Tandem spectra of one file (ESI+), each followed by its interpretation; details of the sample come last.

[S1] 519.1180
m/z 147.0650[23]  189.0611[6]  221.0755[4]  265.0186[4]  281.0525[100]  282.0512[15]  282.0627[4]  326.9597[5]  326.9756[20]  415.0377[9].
Likely siloxane background ion. Estimated probability 0.95. Retention time: 876 s.

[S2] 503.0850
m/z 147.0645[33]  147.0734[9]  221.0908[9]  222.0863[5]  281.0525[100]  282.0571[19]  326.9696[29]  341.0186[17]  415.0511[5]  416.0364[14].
Likely siloxane background ion. Estimated probability 0.95. Retention time: 877 s.

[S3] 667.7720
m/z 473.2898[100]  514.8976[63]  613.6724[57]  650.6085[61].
Likely inorganic or metal-containing ion. Estimated probability 0.65. Retention time: 944 s.

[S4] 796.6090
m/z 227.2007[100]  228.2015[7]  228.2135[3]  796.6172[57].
Likely CCCCCCCCCCCC(=O)OCCOCCOCCOCCOCCOCCOCCOCCOCCOC(=O)CCCCCCCCCCC or a close isomer (C42H82O12, [M+NH4]+). This scan alone may not settle the call. Estimated probability 0.71. Retention time: 807 s.
Assigned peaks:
m/z 227.2007 C14H27O2+
m/z 796.6172 C42H86NO12+ (precursor)
Structure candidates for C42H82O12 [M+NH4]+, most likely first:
CCCCCCCCCCCC(=O)OCCOCCOCCOCCOCCOCCOCCOCCOCCOC(=O)CCCCCCCCCCC (0.71)
not listed (0.29)

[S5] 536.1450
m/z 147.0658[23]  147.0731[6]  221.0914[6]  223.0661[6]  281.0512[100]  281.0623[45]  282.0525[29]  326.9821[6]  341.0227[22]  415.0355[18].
Likely siloxane background ion. Estimated probability 0.95. Retention time: 874 s.

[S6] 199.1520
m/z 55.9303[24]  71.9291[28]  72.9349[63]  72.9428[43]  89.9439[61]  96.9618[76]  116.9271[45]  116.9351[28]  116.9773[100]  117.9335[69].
Likely inorganic or metal-containing ion. Estimated probability 0.80. Retention time: 1005 s.

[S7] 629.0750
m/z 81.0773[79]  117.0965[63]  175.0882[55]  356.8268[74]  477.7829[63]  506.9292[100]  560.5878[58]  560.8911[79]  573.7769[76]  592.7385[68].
Likely inorganic or metal-containing ion. Estimated probability 0.65. Retention time: 903 s.

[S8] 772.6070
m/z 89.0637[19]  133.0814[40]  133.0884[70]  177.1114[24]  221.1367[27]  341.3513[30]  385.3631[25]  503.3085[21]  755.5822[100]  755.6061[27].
Best ion formula, uncertain: C40H86NO12+. This spectrum alone may not be enough to confirm it. Estimated probability 0.52. Retention time: 780 s.
Assigned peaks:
m/z 177.1114 C8H17O4+
m/z 221.1367 C10H21O5+
m/z 503.3085 C22H47O12+
m/z 755.5822 C40H83O12+ (NH3 lost)

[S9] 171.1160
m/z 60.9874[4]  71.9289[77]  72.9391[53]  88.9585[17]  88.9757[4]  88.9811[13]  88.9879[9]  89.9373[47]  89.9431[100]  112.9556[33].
Likely inorganic or metal-containing ion. This scan alone may not settle the call. Estimated probability 0.78. Retention time: 1008 s.

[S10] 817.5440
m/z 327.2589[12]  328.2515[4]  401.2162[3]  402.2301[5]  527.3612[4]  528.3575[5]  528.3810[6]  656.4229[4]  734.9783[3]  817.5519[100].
Best ion formula, uncertain: C42H82KO12+. Another ion of the same compound would help confirm this. Retention time: 809 s.

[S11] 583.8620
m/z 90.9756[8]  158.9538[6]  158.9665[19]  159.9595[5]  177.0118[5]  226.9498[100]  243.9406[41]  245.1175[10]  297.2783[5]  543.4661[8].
Likely inorganic or metal-containing ion. Estimated probability 0.65. Retention time: 992 s.

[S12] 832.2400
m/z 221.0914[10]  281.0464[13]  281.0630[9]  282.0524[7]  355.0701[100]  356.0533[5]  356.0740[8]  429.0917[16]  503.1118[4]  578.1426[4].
Likely siloxane background ion. This scan alone may not settle the call. Estimated probability 0.93. Retention time: 968 s.

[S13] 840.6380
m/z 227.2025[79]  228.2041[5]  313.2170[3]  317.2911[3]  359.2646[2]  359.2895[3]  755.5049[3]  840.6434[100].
Likely CCCCCCCCCCCC(=O)OCCOCCOCCOCCOCCOCCOCCOCCOCCOCCOC(=O)CCCCCCCCCCC or a close isomer (C44H86O13, [M+NH4]+). Estimated probability 0.77. Retention time: 805 s.
Assigned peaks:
m/z 227.2025 C14H27O2+
m/z 840.6434 C44H90NO13+ (precursor)
Structure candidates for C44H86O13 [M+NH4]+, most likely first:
CCCCCCCCCCCC(=O)OCCOCCOCCOCCOCCOCCOCCOCCOCCOCCOC(=O)CCCCCCCCCCC (0.77)
not listed (0.23)

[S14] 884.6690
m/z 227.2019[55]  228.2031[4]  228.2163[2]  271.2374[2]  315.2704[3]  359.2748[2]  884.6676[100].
Likely CCCCCCCCCCCC(=O)OCCOCCOCCOCCOCCOCCOCCOCCOCCOCCOCCOC(=O)CCCCCCCCCCC or a close isomer (C46H90O14, [M+NH4]+). This scan alone may not settle the call. Estimated probability 0.71. Retention time: 803 s.
Assigned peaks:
m/z 227.2019 C14H27O2+
m/z 315.2704 C22H35O+
m/z 884.6676 C46H94NO14+ (precursor)
Structure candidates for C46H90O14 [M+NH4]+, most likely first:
CCCCCCCCCCCC(=O)OCCOCCOCCOCCOCCOCCOCCOCCOCCOCCOCCOC(=O)CCCCCCCCCCC (0.71)
not listed (0.29)

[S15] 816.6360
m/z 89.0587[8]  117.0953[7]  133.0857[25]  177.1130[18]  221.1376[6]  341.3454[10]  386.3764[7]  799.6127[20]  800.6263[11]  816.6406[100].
Best ion formula, uncertain: C42H90NO13+. Estimated probability 0.74. Retention time: 779 s.
Assigned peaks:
m/z 89.0587 C4H9O2+
m/z 133.0857 C6H13O3+
m/z 177.1130 C8H17O4+
m/z 221.1376 C10H21O5+
m/z 386.3764 C27H48N+
m/z 799.6127 C42H87O13+ (NH3 lost)
m/z 816.6406 C42H90NO13+ (precursor)

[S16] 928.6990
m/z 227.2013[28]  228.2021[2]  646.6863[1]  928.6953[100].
Best ion formula, uncertain: C48H98NO15+. This scan alone may not settle the call. Estimated probability 0.69. Retention time: 801 s.
Assigned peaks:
m/z 227.2013 C14H27O2+
m/z 928.6953 C48H98NO15+ (precursor)
Structure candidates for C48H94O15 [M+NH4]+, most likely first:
CCCCCCCCCCCC(=O)OCCOCCOCCOCCOCCOCCOCCOCCOCCOCCOCCOCCOC(=O)CCCCCCCCCCC (0.26)
not listed (0.74)

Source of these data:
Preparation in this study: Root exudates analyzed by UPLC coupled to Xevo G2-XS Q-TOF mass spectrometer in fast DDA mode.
Run type: pooled QC
Title: CoverCrop RootExudates LCMS/MS DDA
Tags: cover crops
